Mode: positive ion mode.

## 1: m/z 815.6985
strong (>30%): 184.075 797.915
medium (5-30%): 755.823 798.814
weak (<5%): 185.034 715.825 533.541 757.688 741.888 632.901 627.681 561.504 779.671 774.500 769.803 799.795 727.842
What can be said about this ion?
Likely the lipid SM 42:1;O2 (C47H95N2O6P, [M+H]+). Eluted at 77.6 min.
Peak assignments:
  184.075 C12H10NO+

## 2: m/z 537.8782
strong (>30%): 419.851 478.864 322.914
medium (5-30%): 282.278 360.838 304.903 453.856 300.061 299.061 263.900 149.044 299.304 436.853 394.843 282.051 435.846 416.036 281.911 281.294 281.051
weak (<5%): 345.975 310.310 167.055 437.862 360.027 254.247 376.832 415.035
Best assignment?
Likely inorganic or metal-containing ion. Eluted at 77.6 min.

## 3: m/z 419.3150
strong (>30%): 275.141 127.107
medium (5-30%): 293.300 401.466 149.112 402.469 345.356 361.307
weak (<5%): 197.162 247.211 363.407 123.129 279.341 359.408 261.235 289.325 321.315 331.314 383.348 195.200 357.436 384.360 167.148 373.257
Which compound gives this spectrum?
Tentative composition C26H43O4+. This scan alone may not settle the call. Some main peaks are unassigned, so the spectrum may be mixed. Eluted at 77.6 min.

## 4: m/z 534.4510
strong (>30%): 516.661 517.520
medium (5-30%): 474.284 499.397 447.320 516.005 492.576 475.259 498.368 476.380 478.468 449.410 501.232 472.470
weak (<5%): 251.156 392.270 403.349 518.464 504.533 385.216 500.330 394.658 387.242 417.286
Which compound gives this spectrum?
Tentative composition C33H60NO4+. This scan alone may not settle the call. Eluted at 77.8 min.

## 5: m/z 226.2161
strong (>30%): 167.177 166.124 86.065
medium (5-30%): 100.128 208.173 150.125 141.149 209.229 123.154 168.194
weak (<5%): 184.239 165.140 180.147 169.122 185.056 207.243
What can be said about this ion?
Tentative composition C14H28NO+. This scan alone may not settle the call. Some main peaks are unassigned, so the spectrum may be mixed. Eluted at 77.9 min.

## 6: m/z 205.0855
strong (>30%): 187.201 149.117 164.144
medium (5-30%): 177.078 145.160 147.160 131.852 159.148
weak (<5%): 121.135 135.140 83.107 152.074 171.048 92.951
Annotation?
Tentative composition C12H13O3+. This scan alone may not settle the call. Some main peaks are unassigned, so the spectrum may be mixed. Eluted at 77.9 min.

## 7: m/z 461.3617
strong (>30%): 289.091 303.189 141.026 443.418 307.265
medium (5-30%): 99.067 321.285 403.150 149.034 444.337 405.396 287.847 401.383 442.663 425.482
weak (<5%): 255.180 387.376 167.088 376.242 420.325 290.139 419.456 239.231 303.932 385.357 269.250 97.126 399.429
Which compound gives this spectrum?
Tentative composition C29H49O4+. This scan alone may not settle the call. Some main peaks are unassigned, so the spectrum may be mixed. Eluted at 77.9 min.

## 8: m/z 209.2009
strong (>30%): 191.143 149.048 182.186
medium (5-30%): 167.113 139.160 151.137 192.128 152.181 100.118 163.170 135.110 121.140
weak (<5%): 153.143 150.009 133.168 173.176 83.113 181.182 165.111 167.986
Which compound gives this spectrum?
Composition C13H25N2+; not identified further. This scan alone may not settle the call. Some main peaks are unassigned, so the spectrum may be mixed. Eluted at 78.1 min.

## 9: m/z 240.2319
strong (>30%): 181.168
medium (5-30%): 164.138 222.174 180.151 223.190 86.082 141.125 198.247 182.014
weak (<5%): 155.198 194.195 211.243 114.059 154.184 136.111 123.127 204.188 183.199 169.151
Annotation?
Tentative composition C15H30NO+. This scan alone may not settle the call. Some main peaks are unassigned, so the spectrum may be mixed. Eluted at 78.1 min.

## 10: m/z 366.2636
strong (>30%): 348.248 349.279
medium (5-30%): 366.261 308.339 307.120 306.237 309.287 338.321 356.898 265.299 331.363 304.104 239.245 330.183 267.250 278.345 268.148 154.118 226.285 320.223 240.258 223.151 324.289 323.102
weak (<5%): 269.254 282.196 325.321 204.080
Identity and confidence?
Tentative composition C21H36NO4+. Eluted at 78.1 min.

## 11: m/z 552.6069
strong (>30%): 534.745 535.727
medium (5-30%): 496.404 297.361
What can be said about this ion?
Tentative composition C37H78NO+. Eluted at 78.2 min.

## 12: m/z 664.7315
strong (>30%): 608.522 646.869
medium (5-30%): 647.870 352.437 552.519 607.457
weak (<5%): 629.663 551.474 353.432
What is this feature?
Likely inorganic or metal-containing ion. This scan alone may not settle the call. Eluted at 78.3 min.

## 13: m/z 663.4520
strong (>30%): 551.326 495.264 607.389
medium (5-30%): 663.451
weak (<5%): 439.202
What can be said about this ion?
Likely Tris(2,4-di-tert-butylphenyl)phosphate, CC(C)(C)c1ccc(OP(=O)(Oc2ccc(C(C)(C)C)cc2C(C)(C)C)Oc2ccc(C(C)(C)C)cc2C(C)(C)C)c(C(C)(C)C)c1 or a close isomer (C42H63O4P, [M+H]+). Class: Organic phosphoric acids and derivatives. Eluted at 78.3 min.
Peak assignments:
  495.264 C30H40O4P+
  551.326 C34H48O4P+
  607.389 C38H56O4P+ loss of C4H8
  663.451 precursor
Ranked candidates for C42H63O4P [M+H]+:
  Tris(2,4-di-tert-butylphenyl)phosphate, CC(C)(C)c1ccc(OP(=O)(Oc2ccc(C(C)(C)C)cc2C(C)(C)C)Oc2ccc(C(C)(C)C)cc2C(C)(C)C)c(C(C)(C)C)c1: 0.49
  tris(3,5-ditert-butylphenyl) phosphate, CC(C)(C)c1cc(OP(=O)(Oc2cc(C(C)(C)C)cc(C(C)(C)C)c2)Oc2cc(C(C)(C)C)cc(C(C)(C)C)c2)cc(C(C)(C)C)c1: 0.04
  none of these: 0.47

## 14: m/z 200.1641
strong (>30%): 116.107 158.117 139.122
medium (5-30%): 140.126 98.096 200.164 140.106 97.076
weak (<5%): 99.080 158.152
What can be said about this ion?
C11H22NO2+; most likely C11H21NO2 as [M+H]+. No structure assigned. Eluted at 78.5 min.
Peak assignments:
  98.096 C6H12N+
  116.107 C6H14NO+ loss of C5H8O
  140.106 C8H14NO+ loss of C3H8O
  158.117 C8H16NO2+ loss of C3H6
  200.164 precursor

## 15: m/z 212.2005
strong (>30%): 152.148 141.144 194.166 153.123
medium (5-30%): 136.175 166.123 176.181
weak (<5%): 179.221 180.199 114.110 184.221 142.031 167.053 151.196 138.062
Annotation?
Tentative composition C13H26NO+. Some main peaks are unassigned, so the spectrum may be mixed. Eluted at 78.5 min.

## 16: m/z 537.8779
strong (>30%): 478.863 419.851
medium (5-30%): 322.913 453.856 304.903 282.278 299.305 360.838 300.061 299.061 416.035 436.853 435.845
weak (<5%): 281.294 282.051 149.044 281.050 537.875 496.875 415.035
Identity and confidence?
Likely inorganic or metal-containing ion. Eluted at 78.6 min.

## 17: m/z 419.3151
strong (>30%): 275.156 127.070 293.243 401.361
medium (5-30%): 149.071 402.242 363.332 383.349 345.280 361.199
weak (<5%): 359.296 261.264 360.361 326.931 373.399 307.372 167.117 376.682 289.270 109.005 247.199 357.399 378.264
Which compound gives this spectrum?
Tentative composition C26H43O4+. This scan alone may not settle the call. Some main peaks are unassigned, so the spectrum may be mixed. Eluted at 78.7 min.

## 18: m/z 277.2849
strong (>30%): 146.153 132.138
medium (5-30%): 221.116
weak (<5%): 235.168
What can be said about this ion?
Small ions: 146.153 C8H20NO+, 132.138 C7H18NO+. Formula: undetermined. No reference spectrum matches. Eluted at 78.8 min.

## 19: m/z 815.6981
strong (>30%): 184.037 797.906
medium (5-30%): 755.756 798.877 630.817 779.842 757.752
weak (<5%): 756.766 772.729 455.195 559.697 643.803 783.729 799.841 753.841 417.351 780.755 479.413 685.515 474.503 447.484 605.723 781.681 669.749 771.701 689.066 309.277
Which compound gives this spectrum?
Tentatively the lipid SM 42:1;O2 (C47H96N2O6P, [M]+). Eluted at 78.9 min.
Peak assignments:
  184.037 C4H11NO5P+

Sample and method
Sample origin: Homo sapiens
Instrument: LTQ Orbitrap Velos
Preparation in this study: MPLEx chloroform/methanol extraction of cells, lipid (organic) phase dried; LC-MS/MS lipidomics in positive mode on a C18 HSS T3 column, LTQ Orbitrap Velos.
This injection: method: lipidomics LC-MS/MS, HSST3 column, positive mode; time: 12 h; treatment: icMERS-CoV infection; material: primary lung fibroblasts
Data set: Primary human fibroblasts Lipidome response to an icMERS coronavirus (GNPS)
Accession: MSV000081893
